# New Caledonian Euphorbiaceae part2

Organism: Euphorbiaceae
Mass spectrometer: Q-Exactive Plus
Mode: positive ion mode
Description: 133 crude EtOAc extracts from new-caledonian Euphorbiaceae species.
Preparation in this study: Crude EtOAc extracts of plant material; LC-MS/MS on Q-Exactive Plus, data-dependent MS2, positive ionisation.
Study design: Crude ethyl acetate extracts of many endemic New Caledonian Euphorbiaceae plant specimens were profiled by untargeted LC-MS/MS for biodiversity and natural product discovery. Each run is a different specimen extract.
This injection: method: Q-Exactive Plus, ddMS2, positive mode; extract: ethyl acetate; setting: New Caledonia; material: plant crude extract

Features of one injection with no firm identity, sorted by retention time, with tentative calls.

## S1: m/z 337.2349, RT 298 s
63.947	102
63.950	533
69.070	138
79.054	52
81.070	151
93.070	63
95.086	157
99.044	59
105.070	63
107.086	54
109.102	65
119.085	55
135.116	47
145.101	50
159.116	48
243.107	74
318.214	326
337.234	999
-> By mass alone: 119.085 C9H11+, 109.102 C8H13+, 107.086 C8H11+, 105.070 C8H9+, 99.044 C5H7O2+, 95.086 C7H11+, 93.070 C7H9+, 81.070 C6H9+, 79.054 C6H7+, 69.070 C5H9+. No formula scored well. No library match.

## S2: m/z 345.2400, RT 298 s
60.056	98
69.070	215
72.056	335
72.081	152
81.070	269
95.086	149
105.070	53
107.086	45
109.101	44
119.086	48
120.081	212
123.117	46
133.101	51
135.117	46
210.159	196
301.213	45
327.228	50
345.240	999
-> By mass alone: 133.101 C10H13+, 123.117 C9H15+, 120.081 C8H10N+, 119.086 C9H11+, 109.101 C8H13+, 107.086 C8H11+, 105.070 C8H9+, 95.086 C7H11+, 81.070 C6H9+, 72.081 C4H10N+, 69.070 C5H9+. No formula scored well. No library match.

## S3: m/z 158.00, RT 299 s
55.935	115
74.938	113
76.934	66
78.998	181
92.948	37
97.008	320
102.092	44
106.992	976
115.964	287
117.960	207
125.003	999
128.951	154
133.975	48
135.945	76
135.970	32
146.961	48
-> Reads as inorganic or metal-containing ion. This scan alone may not settle the call. Estimated probability 0.78.

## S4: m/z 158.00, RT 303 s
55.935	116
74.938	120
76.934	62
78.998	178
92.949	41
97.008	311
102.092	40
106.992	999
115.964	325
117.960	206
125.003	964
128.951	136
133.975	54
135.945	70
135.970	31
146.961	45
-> Reads as inorganic or metal-containing ion. This scan alone may not settle the call. Estimated probability 0.78.

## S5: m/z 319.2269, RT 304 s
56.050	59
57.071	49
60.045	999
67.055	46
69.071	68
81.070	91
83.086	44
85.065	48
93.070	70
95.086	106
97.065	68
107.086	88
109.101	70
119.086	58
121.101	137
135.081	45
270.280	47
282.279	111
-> By mass alone: 119.086 C9H11+, 109.101 C8H13+, 107.086 C8H11+, 97.065 C6H9O+, 95.086 C7H11+, 93.070 C7H9+, 81.070 C6H9+, 69.071 C5H9+, 60.045 C2H6NO+, 56.050 C3H6N+. No formula scored well. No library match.

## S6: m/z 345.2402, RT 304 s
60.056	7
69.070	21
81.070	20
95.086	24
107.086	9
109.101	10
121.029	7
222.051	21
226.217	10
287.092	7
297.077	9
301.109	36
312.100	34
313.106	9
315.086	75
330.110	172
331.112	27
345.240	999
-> By mass alone: 109.101 C8H13+, 107.086 C8H11+, 95.086 C7H11+, 81.070 C6H9+, 69.070 C5H9+. No formula scored well. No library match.

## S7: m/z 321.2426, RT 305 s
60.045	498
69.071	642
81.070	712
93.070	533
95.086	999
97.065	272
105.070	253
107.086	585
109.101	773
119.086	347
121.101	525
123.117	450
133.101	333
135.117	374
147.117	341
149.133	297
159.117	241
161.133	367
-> By mass alone: 161.133 C12H17+, 159.117 C12H15+, 149.133 C11H17+, 147.117 C11H15+, 133.101 C10H13+, 123.117 C9H15+, 119.086 C9H11+, 109.101 C8H13+, 107.086 C8H11+, 105.070 C8H9+, 97.065 C6H9O+, 95.086 C7H11+, 93.070 C7H9+, 81.070 C6H9+, 69.071 C5H9+, 60.045 C2H6NO+. No formula scored well. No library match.

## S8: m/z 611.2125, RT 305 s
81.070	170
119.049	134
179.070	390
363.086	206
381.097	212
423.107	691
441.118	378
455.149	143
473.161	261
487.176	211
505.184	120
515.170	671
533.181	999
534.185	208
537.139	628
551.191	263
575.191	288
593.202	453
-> By mass alone: 81.070 C6H9+. No formula scored well. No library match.

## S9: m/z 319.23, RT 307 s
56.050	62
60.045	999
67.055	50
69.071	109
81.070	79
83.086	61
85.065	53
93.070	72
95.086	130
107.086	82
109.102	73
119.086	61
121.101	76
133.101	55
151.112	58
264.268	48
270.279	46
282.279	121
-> By mass alone: 119.086 C9H11+, 109.102 C8H13+, 107.086 C8H11+, 95.086 C7H11+, 93.070 C7H9+, 85.065 C5H9O+, 83.086 C6H11+, 81.070 C6H9+, 69.071 C5H9+, 60.045 C2H6NO+, 56.050 C3H6N+. No formula scored well. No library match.

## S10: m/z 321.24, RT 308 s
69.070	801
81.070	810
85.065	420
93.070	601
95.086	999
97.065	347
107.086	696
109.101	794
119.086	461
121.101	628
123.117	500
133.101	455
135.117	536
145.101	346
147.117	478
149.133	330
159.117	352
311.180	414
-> By mass alone: 123.117 C9H15+, 119.086 C9H11+, 109.101 C8H13+, 107.086 C8H11+, 97.065 C6H9O+, 95.086 C7H11+, 93.070 C7H9+, 85.065 C5H9O+, 81.070 C6H9+, 69.070 C5H9+. No formula scored well. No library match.

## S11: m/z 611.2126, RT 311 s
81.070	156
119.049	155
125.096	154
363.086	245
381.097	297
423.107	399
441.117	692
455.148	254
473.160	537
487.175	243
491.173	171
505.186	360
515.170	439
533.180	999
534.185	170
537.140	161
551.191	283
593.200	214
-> By mass alone: 125.096 C8H13O+, 81.070 C6H9+. No formula scored well. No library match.

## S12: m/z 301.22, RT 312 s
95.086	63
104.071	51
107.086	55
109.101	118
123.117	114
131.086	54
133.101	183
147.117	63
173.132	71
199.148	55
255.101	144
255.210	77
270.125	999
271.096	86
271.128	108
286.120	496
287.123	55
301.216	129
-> By mass alone: 123.117 C9H15+, 109.101 C8H13+, 104.071 C4H10NO2+, 95.086 C7H11+. No formula scored well. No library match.

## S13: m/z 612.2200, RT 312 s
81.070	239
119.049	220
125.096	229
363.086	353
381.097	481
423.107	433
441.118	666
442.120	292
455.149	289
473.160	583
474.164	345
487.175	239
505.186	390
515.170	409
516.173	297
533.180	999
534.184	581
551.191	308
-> By mass alone: 125.096 C8H13O+, 81.070 C6H9+. No formula scored well. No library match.

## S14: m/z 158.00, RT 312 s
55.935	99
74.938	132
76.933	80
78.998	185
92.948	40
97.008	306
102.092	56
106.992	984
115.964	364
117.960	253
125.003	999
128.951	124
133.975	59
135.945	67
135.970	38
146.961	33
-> Reads as inorganic or metal-containing ion. This scan alone may not settle the call. Estimated probability 0.78.

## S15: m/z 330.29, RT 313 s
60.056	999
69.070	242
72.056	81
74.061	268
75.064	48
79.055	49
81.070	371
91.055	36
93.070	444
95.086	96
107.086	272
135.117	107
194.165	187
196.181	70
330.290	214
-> By mass alone: 107.086 C8H11+, 95.086 C7H11+, 93.070 C7H9+, 81.070 C6H9+, 74.061 C3H8NO+, 69.070 C5H9+. No formula scored well. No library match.

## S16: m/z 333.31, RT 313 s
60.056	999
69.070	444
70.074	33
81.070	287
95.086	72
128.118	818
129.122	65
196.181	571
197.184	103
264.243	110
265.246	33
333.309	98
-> Likely formula C21H37N3 ([M+H]+, ion C21H38N3+). What was isolated is the M+1 isotope of that ion. Estimated probability 0.85.

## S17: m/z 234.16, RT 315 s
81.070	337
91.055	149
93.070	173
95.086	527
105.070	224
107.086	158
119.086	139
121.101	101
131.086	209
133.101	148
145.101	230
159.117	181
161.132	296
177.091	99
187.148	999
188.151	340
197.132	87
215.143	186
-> By mass alone: 161.132 C12H17+, 159.117 C12H15+, 145.101 C11H13+, 133.101 C10H13+, 131.086 C10H11+, 119.086 C9H11+, 107.086 C8H11+, 105.070 C8H9+, 95.086 C7H11+, 93.070 C7H9+, 91.055 C7H7+, 81.070 C6H9+. No formula scored well. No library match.

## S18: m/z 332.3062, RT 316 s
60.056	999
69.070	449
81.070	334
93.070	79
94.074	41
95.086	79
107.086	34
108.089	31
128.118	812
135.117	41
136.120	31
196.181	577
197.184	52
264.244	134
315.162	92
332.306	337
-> By mass alone: 128.118 C6H14N3+, 95.086 C7H11+, 93.070 C7H9+, 81.070 C6H9+, 69.070 C5H9+. No formula scored well. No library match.

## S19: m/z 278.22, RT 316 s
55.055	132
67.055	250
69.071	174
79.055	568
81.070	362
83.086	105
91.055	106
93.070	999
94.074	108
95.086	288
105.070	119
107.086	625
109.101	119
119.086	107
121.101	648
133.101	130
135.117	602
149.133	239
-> Tentative composition C18H29O2+. What was isolated is the M+1 isotope of that ion. Estimated probability 0.88.

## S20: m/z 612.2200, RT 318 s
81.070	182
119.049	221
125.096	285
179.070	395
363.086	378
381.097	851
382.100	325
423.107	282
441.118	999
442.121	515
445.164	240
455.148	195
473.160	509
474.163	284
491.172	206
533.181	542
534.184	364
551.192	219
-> By mass alone: 125.096 C8H13O+, 81.070 C6H9+. No formula scored well. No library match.

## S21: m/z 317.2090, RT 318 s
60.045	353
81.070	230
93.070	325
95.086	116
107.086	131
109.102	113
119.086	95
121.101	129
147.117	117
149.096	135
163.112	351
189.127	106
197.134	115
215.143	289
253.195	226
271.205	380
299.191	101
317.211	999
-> By mass alone: 149.096 C10H13O+, 147.117 C11H15+, 119.086 C9H11+, 109.102 C8H13+, 107.086 C8H11+, 95.086 C7H11+, 93.070 C7H9+, 81.070 C6H9+, 60.045 C2H6NO+. No formula scored well. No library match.

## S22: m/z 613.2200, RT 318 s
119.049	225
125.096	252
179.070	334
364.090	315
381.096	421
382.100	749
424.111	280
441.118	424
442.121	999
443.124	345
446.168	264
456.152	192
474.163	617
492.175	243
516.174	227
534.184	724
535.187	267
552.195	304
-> Tentative composition C32H35O12+. What was isolated is the M+2 isotope of that ion.

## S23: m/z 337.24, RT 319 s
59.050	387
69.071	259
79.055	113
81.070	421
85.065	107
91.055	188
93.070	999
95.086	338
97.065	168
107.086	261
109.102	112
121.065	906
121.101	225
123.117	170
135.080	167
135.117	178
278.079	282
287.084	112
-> By mass alone: 135.080 C9H11O+, 123.117 C9H15+, 121.065 C8H9O+, 109.102 C8H13+, 107.086 C8H11+, 97.065 C6H9O+, 95.086 C7H11+, 93.070 C7H9+, 91.055 C7H7+, 85.065 C5H9O+, 81.070 C6H9+, 79.055 C6H7+, 69.071 C5H9+, 59.050 C3H7O+. No formula scored well. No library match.

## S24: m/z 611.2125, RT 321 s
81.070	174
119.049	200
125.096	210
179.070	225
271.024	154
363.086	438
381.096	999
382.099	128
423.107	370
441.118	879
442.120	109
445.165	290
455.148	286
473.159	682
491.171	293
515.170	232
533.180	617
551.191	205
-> By mass alone: 125.096 C8H13O+, 81.070 C6H9+. No formula scored well. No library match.

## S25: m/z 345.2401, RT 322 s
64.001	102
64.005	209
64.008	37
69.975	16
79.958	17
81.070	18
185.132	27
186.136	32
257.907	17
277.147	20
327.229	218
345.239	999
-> By mass alone: 81.070 C6H9+. No formula scored well. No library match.
